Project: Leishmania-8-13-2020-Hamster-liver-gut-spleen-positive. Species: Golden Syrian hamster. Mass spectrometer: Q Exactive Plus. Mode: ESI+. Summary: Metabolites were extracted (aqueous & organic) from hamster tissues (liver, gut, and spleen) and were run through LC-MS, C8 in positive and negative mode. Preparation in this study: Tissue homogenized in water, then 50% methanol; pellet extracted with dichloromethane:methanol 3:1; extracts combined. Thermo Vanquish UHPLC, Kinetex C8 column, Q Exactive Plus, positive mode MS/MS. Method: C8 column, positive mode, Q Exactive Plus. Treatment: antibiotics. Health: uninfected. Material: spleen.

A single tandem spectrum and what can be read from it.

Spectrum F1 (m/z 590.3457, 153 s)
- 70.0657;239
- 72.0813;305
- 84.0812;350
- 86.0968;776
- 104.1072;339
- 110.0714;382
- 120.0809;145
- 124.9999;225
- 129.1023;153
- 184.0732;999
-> By mass alone: 120.0809 C8H10N+, 110.0714 C5H8N3+, 104.1072 C5H14NO+, 86.0968 C5H12N+, 84.0812 C5H10N+, 72.0813 C4H10N+, 70.0657 C4H8N+. Often a marker: 110.0714 (histidine immonium), 104.1072 (choline), 84.0812 (lysine or pipecolate immonium); isomers are possible. Tentative formulas, best first: C28H52N3O8S+ (94% of fragment height).
